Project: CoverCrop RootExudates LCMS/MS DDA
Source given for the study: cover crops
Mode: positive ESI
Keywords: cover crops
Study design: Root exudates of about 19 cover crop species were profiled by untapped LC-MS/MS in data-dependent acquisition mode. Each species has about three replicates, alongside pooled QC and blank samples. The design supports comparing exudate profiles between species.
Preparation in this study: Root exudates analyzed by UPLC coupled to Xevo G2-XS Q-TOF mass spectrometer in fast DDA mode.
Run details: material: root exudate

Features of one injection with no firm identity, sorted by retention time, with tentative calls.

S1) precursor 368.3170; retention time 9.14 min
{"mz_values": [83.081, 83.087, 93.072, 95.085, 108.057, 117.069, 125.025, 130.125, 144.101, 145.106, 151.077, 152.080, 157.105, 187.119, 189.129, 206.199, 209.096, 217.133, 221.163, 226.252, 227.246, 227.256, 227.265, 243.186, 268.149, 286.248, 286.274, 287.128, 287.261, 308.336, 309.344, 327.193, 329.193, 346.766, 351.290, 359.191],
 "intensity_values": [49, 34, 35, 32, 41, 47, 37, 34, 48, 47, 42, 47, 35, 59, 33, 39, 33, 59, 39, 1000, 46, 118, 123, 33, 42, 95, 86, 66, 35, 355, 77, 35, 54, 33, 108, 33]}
Ion formula probably C22H42NO3+. Estimated probability 0.60.
Peaks:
351.290 = C22H39O3+ (NH3 lost)
286.274 = C17H36NO2+ (C5H6O lost)
226.252 = C15H32N+
151.077 = C9H11O2+
144.101 = C7H14NO2+
117.069 = C9H9+

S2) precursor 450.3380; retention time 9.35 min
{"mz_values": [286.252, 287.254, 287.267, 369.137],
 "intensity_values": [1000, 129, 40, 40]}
Ion formula probably C30H44NO2+. Estimated probability 0.51.
Peaks:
286.252 = C20H32N+

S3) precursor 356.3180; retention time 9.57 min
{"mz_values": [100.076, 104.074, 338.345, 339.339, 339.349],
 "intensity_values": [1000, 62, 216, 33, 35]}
Ion formula probably C21H42NO3+. Estimated probability 0.77.
Peaks:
100.076 = C5H10NO+
